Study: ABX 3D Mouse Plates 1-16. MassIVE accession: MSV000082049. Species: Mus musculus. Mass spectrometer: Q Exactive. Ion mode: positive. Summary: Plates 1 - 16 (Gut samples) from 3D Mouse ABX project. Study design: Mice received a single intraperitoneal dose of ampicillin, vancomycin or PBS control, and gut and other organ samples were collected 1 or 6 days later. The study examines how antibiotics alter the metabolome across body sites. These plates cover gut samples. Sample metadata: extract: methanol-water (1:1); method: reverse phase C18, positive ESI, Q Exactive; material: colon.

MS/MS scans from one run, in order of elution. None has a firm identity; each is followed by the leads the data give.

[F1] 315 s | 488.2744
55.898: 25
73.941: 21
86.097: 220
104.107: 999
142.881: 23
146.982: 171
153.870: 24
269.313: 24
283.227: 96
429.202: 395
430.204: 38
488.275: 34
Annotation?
Ion C22H44NNaO7P+, likely [M+Na]+ of C22H44NO7P; structure open. Likely class: Glycerophospholipids.
Peak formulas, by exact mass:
- 86.097 = C5H12N+
- 104.107 = C5H14NO+
- 146.982 = C2H5NaO4P+
- 283.227 = C17H31O3+
- 429.202 = C19H35NaO7P+ (loss of C3H9N)
- 488.275 = C22H44NNaO7P+ precursor

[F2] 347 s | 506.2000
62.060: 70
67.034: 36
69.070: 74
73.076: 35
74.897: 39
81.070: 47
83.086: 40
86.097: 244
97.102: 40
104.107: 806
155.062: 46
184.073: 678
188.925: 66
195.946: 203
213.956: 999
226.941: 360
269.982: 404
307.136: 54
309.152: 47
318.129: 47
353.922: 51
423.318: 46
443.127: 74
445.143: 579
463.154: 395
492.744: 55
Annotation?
By mass alone: 104.107 C5H14NO+, 86.097 C5H12N+, 69.070 C5H9+, 62.060 C2H8NO+. Possible markers: 104.107 (choline). No formula scored well. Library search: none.

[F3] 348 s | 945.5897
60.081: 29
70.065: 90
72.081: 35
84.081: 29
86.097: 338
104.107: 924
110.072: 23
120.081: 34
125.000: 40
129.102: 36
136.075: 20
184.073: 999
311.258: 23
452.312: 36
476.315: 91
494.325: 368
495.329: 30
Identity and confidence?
By mass alone: 104.107 C5H14NO+, 86.097 C5H12N+, 70.065 C4H8N+. Possible markers: 104.107 (choline). No formula scored well. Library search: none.

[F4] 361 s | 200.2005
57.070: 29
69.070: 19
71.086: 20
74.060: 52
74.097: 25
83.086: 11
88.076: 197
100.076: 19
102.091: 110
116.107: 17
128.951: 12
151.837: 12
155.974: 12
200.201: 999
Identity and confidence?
[M+H]+ of C12H25NO; probably Dodecanamide, CCCCCCCCCCCC(N)=O or a near isomer. Likely class: Fatty Acyls.
Possible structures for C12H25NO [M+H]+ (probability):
- Dodecanamide, CCCCCCCCCCCC(N)=O, p=0.80
- other, p=0.20
Peak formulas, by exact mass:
- 57.070 = C4H9+
- 69.070 = C5H9+
- 71.086 = C5H11+
- 74.060 = C3H8NO+
- 74.097 = C4H12N+
- 83.086 = C6H11+
- 88.076 = C4H10NO+
- 100.076 = C5H10NO+
- 102.091 = C5H12NO+ (loss of C7H14)
- 116.107 = C6H14NO+ (loss of C6H12)
- 200.201 = C12H26NO+ precursor

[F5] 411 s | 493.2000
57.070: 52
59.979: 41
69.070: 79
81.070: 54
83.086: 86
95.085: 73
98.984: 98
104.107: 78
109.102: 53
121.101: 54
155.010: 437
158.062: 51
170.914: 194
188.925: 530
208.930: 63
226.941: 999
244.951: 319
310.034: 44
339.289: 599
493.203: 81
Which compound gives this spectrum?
By mass alone: 121.101 C9H13+, 109.102 C8H13+, 104.107 C5H14NO+, 95.085 C7H11+, 83.086 C6H11+, 81.070 C6H9+, 69.070 C5H9+, 57.070 C4H9+. No formula scored well. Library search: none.

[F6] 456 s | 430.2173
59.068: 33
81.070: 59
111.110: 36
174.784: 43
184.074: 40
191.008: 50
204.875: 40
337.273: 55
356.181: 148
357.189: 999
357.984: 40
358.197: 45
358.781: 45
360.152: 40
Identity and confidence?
By mass alone: 81.070 C6H9+. Candidate ion formulas, none certain: C19H32N3O8+ 0.15. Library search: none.

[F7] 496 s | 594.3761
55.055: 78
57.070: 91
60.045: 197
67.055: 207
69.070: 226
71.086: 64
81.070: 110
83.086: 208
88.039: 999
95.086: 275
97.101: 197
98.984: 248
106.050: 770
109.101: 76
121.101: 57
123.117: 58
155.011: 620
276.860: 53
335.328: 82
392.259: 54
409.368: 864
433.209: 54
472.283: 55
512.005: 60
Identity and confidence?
Ion C29H57NO9P+, likely [M+H]+ of C29H56NO9P; structure open. Likely class: Glycerophospholipids.
Peak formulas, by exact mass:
- 55.055 = C4H7+
- 57.070 = C4H9+
- 60.045 = C2H6NO+
- 67.055 = C5H7+
- 69.070 = C5H9+
- 71.086 = C5H11+
- 81.070 = C6H9+
- 83.086 = C6H11+
- 88.039 = C3H6NO2+
- 95.086 = C7H11+
- 97.101 = C7H13+
- 98.984 = H4O4P+
- 106.050 = C3H8NO3+
- 109.101 = C8H13+
- 121.101 = C9H13+
- 123.117 = C9H15+
- 155.011 = C3H8O5P+
- 409.368 = C26H49O3+

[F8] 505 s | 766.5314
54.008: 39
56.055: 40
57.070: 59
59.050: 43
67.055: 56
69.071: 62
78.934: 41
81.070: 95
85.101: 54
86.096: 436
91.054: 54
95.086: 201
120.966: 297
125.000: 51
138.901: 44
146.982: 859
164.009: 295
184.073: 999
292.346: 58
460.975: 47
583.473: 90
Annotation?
By mass alone: 95.086 C7H11+, 91.054 C7H7+, 86.096 C5H12N+, 85.101 C6H13+, 81.070 C6H9+, 69.071 C5H9+, 67.055 C5H7+, 57.070 C4H9+. No formula scored well. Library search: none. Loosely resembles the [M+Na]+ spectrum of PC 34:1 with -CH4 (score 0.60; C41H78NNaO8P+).

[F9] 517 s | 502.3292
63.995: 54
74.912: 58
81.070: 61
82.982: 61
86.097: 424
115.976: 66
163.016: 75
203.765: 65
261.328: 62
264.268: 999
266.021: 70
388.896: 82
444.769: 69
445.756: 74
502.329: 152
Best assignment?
Candidate ion formulas, none certain: C26H49NO6P+ 0.60. If right, neutral C26H48NO6P, [M+H]+. If C26H49NO6P+: fragments: 264.268 C18H34N+, 163.016 C5H8O4P+, 86.097 C5H12N+, 81.070 C6H9+. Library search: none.

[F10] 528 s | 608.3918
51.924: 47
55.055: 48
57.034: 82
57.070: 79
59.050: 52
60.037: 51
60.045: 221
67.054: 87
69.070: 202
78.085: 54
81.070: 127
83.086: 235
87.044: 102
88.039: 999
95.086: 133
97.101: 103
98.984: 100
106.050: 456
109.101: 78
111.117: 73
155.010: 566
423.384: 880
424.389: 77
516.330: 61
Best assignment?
Tentatively the lipid LPS 24:1 (C30H58NO9P, [M+H]+).
Peak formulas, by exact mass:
- 55.055 = C4H7+
- 57.034 = C3H5O+
- 57.070 = C4H9+
- 59.050 = C3H7O+
- 60.045 = C2H6NO+
- 67.054 = C5H7+
- 69.070 = C5H9+
- 81.070 = C6H9+
- 83.086 = C6H11+
- 87.044 = C4H7O2+
- 88.039 = C3H6NO2+
- 95.086 = C7H11+
- 97.101 = C7H13+
- 98.984 = H4O4P+
- 106.050 = C3H8NO3+
- 109.101 = C8H13+
- 111.117 = C8H15+
- 155.010 = C3H8O5P+
- 423.384 = C27H51O3+
- 516.330 = C23H51NO9P+ (loss of C7H8)
